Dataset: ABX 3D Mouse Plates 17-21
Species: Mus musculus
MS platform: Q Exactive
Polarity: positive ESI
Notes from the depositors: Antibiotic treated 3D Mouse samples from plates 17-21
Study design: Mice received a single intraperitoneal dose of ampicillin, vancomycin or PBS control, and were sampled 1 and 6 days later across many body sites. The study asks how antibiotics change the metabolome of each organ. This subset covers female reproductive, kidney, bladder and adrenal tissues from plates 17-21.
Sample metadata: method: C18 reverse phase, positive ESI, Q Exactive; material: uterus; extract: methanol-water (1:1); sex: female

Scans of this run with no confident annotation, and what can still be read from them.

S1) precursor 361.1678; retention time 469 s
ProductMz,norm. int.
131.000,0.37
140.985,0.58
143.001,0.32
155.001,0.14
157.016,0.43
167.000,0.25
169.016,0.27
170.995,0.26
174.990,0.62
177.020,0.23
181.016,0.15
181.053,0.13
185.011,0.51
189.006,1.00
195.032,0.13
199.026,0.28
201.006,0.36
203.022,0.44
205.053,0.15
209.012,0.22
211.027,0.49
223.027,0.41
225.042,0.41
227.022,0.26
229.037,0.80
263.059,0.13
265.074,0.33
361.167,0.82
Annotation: Likely metal adduct ion. (p = 0.87)

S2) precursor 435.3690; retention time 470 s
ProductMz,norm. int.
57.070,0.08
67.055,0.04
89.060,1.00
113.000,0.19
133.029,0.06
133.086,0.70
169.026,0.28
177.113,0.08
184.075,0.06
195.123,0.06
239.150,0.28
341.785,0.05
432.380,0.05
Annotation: [M+H]+ of C24H50O6; probably CCCCCCCCCCCCCCOCCOCCOCCOCCOCCO or a near isomer. Class: Organooxygen compounds. (p = 0.70).
Peak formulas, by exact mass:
  m/z 57.070 C4H9+
  m/z 67.055 C5H7+
  m/z 195.123 C8H19O5+
  m/z 239.150 C10H23O6+
Possible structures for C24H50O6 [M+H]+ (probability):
  CCCCCCCCCCCCCCOCCOCCOCCOCCOCCO 0.70
  something else 0.30

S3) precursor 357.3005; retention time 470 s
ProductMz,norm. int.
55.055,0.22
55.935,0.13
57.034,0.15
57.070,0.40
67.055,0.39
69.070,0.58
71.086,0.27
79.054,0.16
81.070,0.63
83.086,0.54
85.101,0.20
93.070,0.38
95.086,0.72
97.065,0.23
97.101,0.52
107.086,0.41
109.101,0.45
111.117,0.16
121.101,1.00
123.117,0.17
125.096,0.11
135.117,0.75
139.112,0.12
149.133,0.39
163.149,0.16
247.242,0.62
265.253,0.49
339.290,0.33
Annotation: Tentatively the lipid MG 18:1 (C21H40O4, [M+H]+). (p = 0.51).
Peak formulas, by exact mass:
  m/z 55.055 C4H7+
  m/z 57.034 C3H5O+
  m/z 57.070 C4H9+
  m/z 67.055 C5H7+
  m/z 69.070 C5H9+
  m/z 71.086 C5H11+
  m/z 79.054 C6H7+
  m/z 81.070 C6H9+
  m/z 83.086 C6H11+
  m/z 85.101 C6H13+
  m/z 93.070 C7H9+
  m/z 95.086 C7H11+
  m/z 97.065 C6H9O+
  m/z 97.101 C7H13+
  m/z 107.086 C8H11+
  m/z 109.101 C8H13+
  m/z 111.117 C8H15+
  m/z 121.101 C9H13+
  m/z 123.117 C9H15+
  m/z 125.096 C8H13O+
  m/z 135.117 C10H15+
  m/z 139.112 C9H15O+
  m/z 149.133 C11H17+
  m/z 163.149 C12H19+
  m/z 247.242 C18H31+
  m/z 265.253 C18H33O+
  m/z 339.290 C21H39O3+

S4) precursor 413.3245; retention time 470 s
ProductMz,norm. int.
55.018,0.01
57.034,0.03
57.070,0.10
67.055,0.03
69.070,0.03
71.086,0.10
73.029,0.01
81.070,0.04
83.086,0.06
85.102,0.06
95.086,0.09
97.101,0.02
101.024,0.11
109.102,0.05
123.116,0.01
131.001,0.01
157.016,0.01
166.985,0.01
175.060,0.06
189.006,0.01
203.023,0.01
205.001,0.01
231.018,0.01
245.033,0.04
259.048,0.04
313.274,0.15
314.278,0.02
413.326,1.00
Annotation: [M+Na]+ of C22H46O5; a weak lead is 2-[2-[2-(2-tetradecoxyethoxy)ethoxy]ethoxy]ethanol, CCCCCCCCCCCCCCOCCOCCOCCOCCO or something close to it. Class: Organooxygen compounds. Another ion of the same compound would help confirm this. (p = 0.67).
Peak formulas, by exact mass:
  m/z 55.018 C3H3O+
  m/z 57.034 C3H5O+
  m/z 57.070 C4H9+
  m/z 67.055 C5H7+
  m/z 69.070 C5H9+
  m/z 71.086 C5H11+
  m/z 73.029 C3H5O2+
  m/z 81.070 C6H9+
  m/z 83.086 C6H11+
  m/z 85.102 C6H13+
  m/z 95.086 C7H11+
  m/z 97.101 C7H13+
  m/z 101.024 C4H5O3+
  m/z 109.102 C8H13+
  m/z 123.116 C9H15+
  m/z 313.274 C19H37O3+
  m/z 413.326 C22H46NaO5+ precursor

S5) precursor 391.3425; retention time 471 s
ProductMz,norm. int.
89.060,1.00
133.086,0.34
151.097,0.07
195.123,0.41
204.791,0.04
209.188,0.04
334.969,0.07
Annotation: [M+H]+ of C22H46O5; probably 2-[2-[2-(2-tetradecoxyethoxy)ethoxy]ethoxy]ethanol, CCCCCCCCCCCCCCOCCOCCOCCOCCO or a near isomer. Class: Organooxygen compounds. (p = 0.72).
Peak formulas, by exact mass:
  m/z 151.097 C6H15O4+
  m/z 195.123 C8H19O5+
Possible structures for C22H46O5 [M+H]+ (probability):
  2-[2-[2-(2-tetradecoxyethoxy)ethoxy]ethoxy]ethanol, CCCCCCCCCCCCCCOCCOCCOCCOCCO 0.72
  something else 0.28

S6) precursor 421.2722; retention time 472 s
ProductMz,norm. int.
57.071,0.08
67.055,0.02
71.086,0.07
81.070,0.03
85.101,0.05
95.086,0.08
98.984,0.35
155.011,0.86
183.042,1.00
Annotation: Ion formula probably C21H42O6P+. (p = 0.58).
Peak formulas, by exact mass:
  m/z 57.071 C4H9+
  m/z 71.086 C5H11+
  m/z 85.101 C6H13+
  m/z 95.086 C7H11+
  m/z 98.984 H4O4P+
  m/z 155.011 C3H8O5P+
  m/z 183.042 C5H12O5P+

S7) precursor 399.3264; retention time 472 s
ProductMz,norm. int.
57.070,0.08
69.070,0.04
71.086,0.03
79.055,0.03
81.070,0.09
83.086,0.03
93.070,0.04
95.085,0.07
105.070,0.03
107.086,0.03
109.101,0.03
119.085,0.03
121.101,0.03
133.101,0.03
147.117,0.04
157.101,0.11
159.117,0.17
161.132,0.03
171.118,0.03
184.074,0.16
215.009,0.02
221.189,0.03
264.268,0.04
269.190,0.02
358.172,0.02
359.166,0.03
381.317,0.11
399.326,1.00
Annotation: Precursor loses H2O to 381.317. Low-mass fragments fit 161.132 C12H17+, 159.117 C12H15+, 157.101 C12H13+, 147.117 C11H15+, 133.101 C10H13+, 121.101 C9H13+, 119.085 C9H11+, 109.101 C8H13+, 107.086 C8H11+, 105.070 C8H9+, 95.085 C7H11+, 93.070 C7H9+, 83.086 C6H11+, 81.070 C6H9+, 79.055 C6H7+, 71.086 C5H11+, 69.070 C5H9+, 57.070 C4H9+. Formula: undetermined. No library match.

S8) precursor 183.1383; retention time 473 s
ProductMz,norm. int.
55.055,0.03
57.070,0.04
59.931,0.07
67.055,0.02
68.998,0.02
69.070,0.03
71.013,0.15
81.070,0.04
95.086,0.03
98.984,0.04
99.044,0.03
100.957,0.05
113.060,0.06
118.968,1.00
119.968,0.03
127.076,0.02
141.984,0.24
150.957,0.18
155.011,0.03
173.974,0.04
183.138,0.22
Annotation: Ion formula probably C11H19O2+. Much of the strong signal is not assigned to this ion.

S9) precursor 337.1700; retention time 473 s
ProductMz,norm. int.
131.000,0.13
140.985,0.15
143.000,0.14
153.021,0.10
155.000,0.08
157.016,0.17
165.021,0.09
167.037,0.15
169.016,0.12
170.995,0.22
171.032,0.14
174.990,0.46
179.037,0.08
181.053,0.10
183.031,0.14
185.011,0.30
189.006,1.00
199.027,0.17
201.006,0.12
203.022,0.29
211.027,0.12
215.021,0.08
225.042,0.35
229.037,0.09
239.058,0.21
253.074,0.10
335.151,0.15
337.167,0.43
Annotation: Probably not a sample metabolite as such: nickel adduct ion, NiC15H35O2S+. (p = 0.66)

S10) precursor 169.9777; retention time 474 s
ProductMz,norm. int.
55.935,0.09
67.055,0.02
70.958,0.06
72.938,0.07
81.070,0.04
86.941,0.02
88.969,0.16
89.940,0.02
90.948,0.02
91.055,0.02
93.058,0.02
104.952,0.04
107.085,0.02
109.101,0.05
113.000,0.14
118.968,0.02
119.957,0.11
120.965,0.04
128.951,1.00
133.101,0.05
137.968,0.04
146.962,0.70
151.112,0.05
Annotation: Likely inorganic or metal-containing ion. (p = 0.80)

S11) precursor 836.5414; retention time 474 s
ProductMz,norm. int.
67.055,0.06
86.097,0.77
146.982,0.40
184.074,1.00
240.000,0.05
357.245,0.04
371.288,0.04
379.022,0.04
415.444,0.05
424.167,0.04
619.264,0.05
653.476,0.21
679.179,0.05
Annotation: Ion formula probably C46H79NO10P+. This scan alone may not settle the call. (p = 0.62).
Peak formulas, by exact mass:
  m/z 67.055 C5H7+
  m/z 86.097 C5H12N+
  m/z 184.074 C5H15NO4P+
  m/z 379.022 C16H12O9P+
  m/z 424.167 C24H27NO4P+

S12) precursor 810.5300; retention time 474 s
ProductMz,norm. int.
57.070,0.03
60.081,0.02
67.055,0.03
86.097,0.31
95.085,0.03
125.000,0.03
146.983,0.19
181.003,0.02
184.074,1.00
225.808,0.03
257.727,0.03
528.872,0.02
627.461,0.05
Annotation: C44H77NO10P+; most likely C44H76NO10P as [M+H]+. No structure assigned. Class: Glycerophospholipids. (p = 0.89).
Peak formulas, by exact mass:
  m/z 86.097 C5H12N+
  m/z 184.074 C5H15NO4P+
Possible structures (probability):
  CCCCCCCCCCCCCCCC(=O)OCC(COP(=O)([O-])OCC[N+](C)(C)C)OC(=O)CCCC=CCC1C=CC(=O)C1=CC1OC1CCCCC as [M+H]+ 0.04
  CCCCCC=CC=CC(=O)CCCCCCCC(=O)OC(COC(=O)CCCCCCCCc1oc(CCC)c(C)c1C)COP(=O)(O)OCC[N+](C)(C)C as [M+H]+ 0.03
  CCC=CCC(O)C=CC=CCCCCCCCC(=O)OC(COC(=O)CCCCCCCCc1oc(CCC)c(C)c1C)COP(=O)(O)OCC[N+](C)(C)C as [M+H]+ 0.03
  CCC=CCC(O)C=CC=CCCCCCCCC(=O)OCC(COP(=O)(O)OCC[N+](C)(C)C)OC(=O)CCCCCCCCc1oc(CCC)c(C)c1C as [M+H]+ 0.03
  something else 0.87

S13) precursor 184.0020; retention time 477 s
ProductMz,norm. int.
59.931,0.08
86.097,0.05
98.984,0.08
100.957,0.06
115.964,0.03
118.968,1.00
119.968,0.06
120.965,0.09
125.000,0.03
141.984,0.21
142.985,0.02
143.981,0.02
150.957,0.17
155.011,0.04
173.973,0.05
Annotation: Likely inorganic or metal-containing ion. (p = 0.80)

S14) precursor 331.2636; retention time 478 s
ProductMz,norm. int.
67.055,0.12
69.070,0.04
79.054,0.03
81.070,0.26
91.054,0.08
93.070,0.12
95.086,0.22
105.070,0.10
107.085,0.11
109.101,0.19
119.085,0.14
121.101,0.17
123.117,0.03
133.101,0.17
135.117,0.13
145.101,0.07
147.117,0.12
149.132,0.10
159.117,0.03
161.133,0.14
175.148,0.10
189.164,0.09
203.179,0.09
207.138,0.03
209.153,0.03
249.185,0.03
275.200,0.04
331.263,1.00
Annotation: Tentatively the lipid FA 22:4;O (C22H36O3, [M+H-H2O]+). (p = 0.84).
Peak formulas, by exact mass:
  m/z 67.055 C5H7+
  m/z 69.070 C5H9+
  m/z 79.054 C6H7+
  m/z 81.070 C6H9+
  m/z 91.054 C7H7+
  m/z 93.070 C7H9+
  m/z 95.086 C7H11+
  m/z 105.070 C8H9+
  m/z 107.085 C8H11+
  m/z 109.101 C8H13+
  m/z 119.085 C9H11+
  m/z 121.101 C9H13+
  m/z 123.117 C9H15+
  m/z 133.101 C10H13+
  m/z 135.117 C10H15+
  m/z 145.101 C11H13+
  m/z 147.117 C11H15+
  m/z 149.132 C11H17+
  m/z 159.117 C12H15+
  m/z 161.133 C12H17+
  m/z 175.148 C13H19+
  m/z 189.164 C14H21+
  m/z 203.179 C15H23+
  m/z 207.138 C13H19O2+
  m/z 209.153 C13H21O2+
  m/z 249.185 C16H25O2+
  m/z 275.200 C18H27O2+
  m/z 331.263 C22H35O2+ precursor

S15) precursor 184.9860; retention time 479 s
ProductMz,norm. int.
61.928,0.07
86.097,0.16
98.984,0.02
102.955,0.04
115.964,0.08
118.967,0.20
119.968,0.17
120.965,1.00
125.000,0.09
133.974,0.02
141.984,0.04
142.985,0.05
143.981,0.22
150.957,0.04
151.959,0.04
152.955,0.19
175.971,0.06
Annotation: Likely inorganic or metal-containing ion. (p = 0.80)

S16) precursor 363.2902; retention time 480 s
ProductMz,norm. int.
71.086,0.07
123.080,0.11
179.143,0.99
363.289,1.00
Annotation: Ion formula probably C23H39O3+. This scan alone may not settle the call. (p = 0.69).
Peak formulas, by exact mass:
  m/z 71.086 C5H11+
  m/z 123.080 C8H11O+
  m/z 179.143 C12H19O+
  m/z 363.289 C23H39O3+ precursor

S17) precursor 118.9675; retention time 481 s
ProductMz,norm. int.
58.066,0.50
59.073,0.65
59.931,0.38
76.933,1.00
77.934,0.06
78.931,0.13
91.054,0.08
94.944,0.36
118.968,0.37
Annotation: Likely inorganic or metal-containing ion. (p = 0.80)

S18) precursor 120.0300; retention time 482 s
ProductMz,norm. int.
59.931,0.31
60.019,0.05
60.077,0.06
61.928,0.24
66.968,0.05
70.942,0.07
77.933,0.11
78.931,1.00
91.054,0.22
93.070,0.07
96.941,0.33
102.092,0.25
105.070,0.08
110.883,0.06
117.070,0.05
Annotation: Likely inorganic or metal-containing ion. This scan alone may not settle the call. (p = 0.78)

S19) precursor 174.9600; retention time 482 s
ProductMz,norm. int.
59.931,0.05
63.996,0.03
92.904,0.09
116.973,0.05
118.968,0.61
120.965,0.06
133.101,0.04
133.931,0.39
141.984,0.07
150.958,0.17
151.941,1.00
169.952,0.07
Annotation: Likely inorganic or metal-containing ion. (p = 0.80)
